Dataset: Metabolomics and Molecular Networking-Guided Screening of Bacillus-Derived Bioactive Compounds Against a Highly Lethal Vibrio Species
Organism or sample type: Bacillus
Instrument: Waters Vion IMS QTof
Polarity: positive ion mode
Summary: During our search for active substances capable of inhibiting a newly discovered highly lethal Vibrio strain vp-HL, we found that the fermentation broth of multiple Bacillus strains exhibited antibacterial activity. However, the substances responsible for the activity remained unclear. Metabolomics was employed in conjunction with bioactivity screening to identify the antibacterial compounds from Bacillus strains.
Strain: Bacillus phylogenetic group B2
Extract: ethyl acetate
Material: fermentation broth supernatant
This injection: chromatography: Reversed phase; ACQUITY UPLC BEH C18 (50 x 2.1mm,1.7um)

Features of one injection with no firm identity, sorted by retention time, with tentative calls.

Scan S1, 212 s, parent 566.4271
[96.081] 29 C6H10N+ | [114.091] 100 C6H12NO+ | [209.165] 46 C12H21N2O+ | [227.175] 28 C12H23N2O2+
[247.112] 12 C18H15O+ | [322.249] 12 C18H32N3O2+ | [342.186] 17 | [344.219] 10 C16H30N3O5+
[360.195] 20 | [378.207] 18 | [475.326] 8
Interpretation: Ion C30H56N5O5+, likely [M+H]+ of C30H55N5O5; structure open. This scan alone may not settle the call. Estimated probability 0.71.
Structure candidates for C30H55N5O5 [M+H]+, most likely first: O=C1CCCCCNC(=O)CCCCCNC(=O)CCCCCNC(=O)CCCCCNC(=O)CCCCCN1 (0.39); not listed (0.61)

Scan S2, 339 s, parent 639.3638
[186.186] 14 C11H24NO+ | [224.133] 45 | [248.133] 5 | [266.144] 13
[277.159] 19 C20H21O+ | [295.170] 100 C20H23O2+ | [299.163] 2 | [331.171] 3
Interpretation: Tentative composition C36H51N2O8+. Estimated probability 0.59.

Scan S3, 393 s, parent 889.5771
[186.150] 2 | [214.144] 3 | [314.197] 3 | [354.189] 2
[399.286] 10 C21H39N2O5+ | [427.282] 4 C22H39N2O6+ | [445.290] 16 | [467.273] 100
[483.240] 4 | [489.255] 20
Interpretation: Tentative composition C44H81N4O14+. This ion alone may not settle the call. Estimated probability 0.74.

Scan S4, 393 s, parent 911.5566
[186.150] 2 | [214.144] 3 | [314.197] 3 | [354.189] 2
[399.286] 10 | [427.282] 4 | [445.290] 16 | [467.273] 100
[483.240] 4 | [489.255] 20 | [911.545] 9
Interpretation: Tentative composition C44H80N4NaO14+. This ion alone may not settle the call. Estimated probability 0.69.

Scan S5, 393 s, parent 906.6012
[186.150] 2 | [214.144] 3 | [314.197] 3 | [354.189] 2
[399.286] 10 C21H39N2O5+ | [427.282] 4 C22H39N2O6+ | [445.290] 16 | [467.273] 100
[483.240] 4 | [489.255] 20
Interpretation: Ion C44H84N5O14+, likely [2M+NH4]+ of C22H40N2O7; structure open. This ion alone may not settle the call. Estimated probability 0.74.

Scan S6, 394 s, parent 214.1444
[55.053] 5 C4H7+ | [72.081] 48 C4H10N+ | [86.097] 3 | [141.053] 2
[155.068] 9 | [186.150] 100 C10H20NO2+ (loss of CO) | [208.133] 6 | [214.144] 4 precursor
Interpretation: Composition C11H20NO3+; not identified further. This scan alone may not settle the call. Estimated probability 0.93.

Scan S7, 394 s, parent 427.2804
[72.081] 4 C4H10N+ | [186.150] 9 C10H20NO2+ | [254.137] 20 | [276.118] 5
[354.189] 100 C18H28NO6+ (loss of C4H11N)
Interpretation: Tentative composition C22H39N2O6+. Likely class: Peptidomimetics. This scan alone may not settle the call. Estimated probability 0.75.

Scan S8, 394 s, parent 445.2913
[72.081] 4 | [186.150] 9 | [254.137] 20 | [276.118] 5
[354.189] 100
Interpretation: Tentative composition C22H41N2O7+. This ion alone may not settle the call. Much of the strong signal is not assigned to this ion.

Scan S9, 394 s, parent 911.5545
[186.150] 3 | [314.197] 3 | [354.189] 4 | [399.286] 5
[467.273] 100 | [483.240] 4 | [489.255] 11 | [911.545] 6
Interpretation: Tentative composition C44H80N4NaO14+. This ion alone may not settle the call. Estimated probability 0.60.

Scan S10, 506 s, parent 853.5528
[168.139] 2 | [186.150] 48 C10H20NO2+ | [214.145] 36 C11H20NO3+ | [328.212] 16 C17H30NO5+
[381.275] 27 C21H37N2O4+ | [399.286] 100 C21H39N2O5+ | [409.270] 9 C22H37N2O5+ | [428.283] 28
[495.345] 3 | [509.321] 7 C27H45N2O7+ | [542.352] 11 C25H52NO11+ | [627.384] 6
[680.400] 4 C36H58NO11+ | [696.374] 10 C34H54N3O12+ | [722.459] 7 | [740.464] 4
[741.472] 38 C42H65N2O9+ | [754.487] 31 C39H68N3O11+ (loss of C5H9NO) | [790.467] 3 | [803.479] 13
[825.557] 10 C43H77N4O11+ (loss of CO) | [826.562] 79 | [835.545] 9 C44H75N4O11+ (loss of H2O) | [853.555] 29 precursor
Interpretation: Tentatively Verticilide A1, CCCCCC1OC(=O)C(C)N(C)C(=O)C(CCCCC)OC(=O)C(C)N(C)C(=O)C(CCCCC)OC(=O)C(C)N(C)C(=O)C(CCCCC)OC(=O)C(C)N(C)C1=O (C44H76N4O12, [M+H]+). Estimated probability 0.69.
Structure candidates for C44H76N4O12 [M+H]+, most likely first: Verticilide A1, CCCCCC1OC(=O)C(C)N(C)C(=O)C(CCCCC)OC(=O)C(C)N(C)C(=O)C(CCCCC)OC(=O)C(C)N(C)C(=O)C(CCCCC)OC(=O)C(C)N(C)C1=O (0.69); not listed (0.31)

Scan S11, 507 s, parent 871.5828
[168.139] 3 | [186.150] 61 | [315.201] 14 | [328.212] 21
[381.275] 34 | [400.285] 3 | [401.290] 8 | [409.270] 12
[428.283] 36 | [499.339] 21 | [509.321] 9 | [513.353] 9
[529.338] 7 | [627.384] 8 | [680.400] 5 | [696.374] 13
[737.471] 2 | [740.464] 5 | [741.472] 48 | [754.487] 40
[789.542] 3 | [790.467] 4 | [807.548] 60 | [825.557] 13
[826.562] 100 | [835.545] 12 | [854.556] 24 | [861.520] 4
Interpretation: Neutral losses: NH3 to 854.556, CH3NO to 826.562.

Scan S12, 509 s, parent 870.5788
[196.134] 7 C11H18NO2+ | [296.187] 9 | [315.201] 10 | [329.215] 4
[382.278] 6 | [401.290] 6 | [427.281] 61 C22H39N2O6+ | [467.347] 2
[499.339] 14 C26H47N2O7+ | [513.353] 6 C27H49N2O7+ | [528.336] 20 C24H50NO11+ | [529.338] 5
[541.348] 74 C28H49N2O8+ | [594.411] 46 C32H56N3O7+ | [595.414] 12 | [599.390] 4
[622.407] 4 | [640.417] 52 C33H58N3O9+ | [702.390] 10 C32H56N5O12+ | [736.476] 3
[740.469] 100 | [789.462] 3 | [807.548] 41 C43H75N4O10+ (loss of CH5NO2)
Interpretation: Tentative composition C44H80N5O12+. Estimated probability 0.64.

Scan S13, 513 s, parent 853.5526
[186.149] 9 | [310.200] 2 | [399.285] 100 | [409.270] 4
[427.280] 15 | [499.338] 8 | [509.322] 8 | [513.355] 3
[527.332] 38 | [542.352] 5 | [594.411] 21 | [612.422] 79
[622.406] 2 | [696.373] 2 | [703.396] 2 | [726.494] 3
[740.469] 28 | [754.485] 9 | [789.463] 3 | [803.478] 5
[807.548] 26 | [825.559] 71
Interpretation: Neutral losses: CO to 825.559, CH2O2 to 807.548.

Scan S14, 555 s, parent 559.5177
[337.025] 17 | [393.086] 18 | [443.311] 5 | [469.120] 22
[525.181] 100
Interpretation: Tentative composition C34H68N2NaO2+. This ion alone may not settle the call. Much of the strong signal is not assigned to this ion.

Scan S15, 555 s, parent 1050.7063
[610.442] 4 | [637.307] 3 | [659.288] 16 C27H43N6O13+ | [685.448] 70
[686.450] 10 | [919.601] 2 | [920.620] 5 | [937.622] 3
[951.641] 7 C49H87N6O12+ (loss of C5H9NO) | [1019.674] 4 | [1032.696] 5 C54H94N7O12+ (loss of H2O) | [1034.711] 2
[1036.692] 27 C53H94N7O13+ (loss of CH2) | [1050.707] 100 precursor
Interpretation: Ion C54H96N7O13+, likely [M+H]+ of C54H95N7O13; structure open. Estimated probability 0.82.
Structure candidates for C54H95N7O13 [M+H]+, most likely first: CCC(C)CCCCCCCCC1CC(=O)NC(CCC(=O)OC)C(=O)NC(CC(C)C)C(=O)NC(CC(C)C)C(=O)NC(C(C)C)C(=O)NC(CC(=O)OC)C(=O)NC(CC(C)C)C(=O)NC(C(C)C)C(=O)O1 (0.06); CCC(C)CCCCCCCCC1CC(=O)NC(CCC(=O)OC)C(=O)NC(CC(C)C)C(=O)NC(CC(C)C)C(=O)NC(C(C)C)C(=O)NC(CC(=O)O)C(=O)NC(CC(C)C)C(=O)NC(CC(C)C)C(=O)O1 (0.05); not listed (0.89)

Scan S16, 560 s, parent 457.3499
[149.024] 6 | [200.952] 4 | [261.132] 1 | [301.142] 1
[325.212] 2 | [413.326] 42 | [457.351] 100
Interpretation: Tentative composition C24H50NaO6+.

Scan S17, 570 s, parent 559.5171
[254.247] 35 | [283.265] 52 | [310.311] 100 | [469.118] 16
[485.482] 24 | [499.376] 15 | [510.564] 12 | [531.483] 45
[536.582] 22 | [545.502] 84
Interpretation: Ranked ion formulas (unconfirmed): C36H67N2O2+ 0.29.

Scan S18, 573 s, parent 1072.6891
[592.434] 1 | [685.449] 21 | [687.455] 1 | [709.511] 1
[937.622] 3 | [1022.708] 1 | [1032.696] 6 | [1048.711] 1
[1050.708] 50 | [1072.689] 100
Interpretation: Composition C54H95N7NaO13+; not identified further. This ion alone may not settle the call.

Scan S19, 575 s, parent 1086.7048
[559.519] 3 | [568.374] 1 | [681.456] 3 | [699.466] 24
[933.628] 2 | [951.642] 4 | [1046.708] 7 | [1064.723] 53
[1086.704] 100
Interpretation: Tentative composition C55H97N7NaO13+. This ion alone may not settle the call.
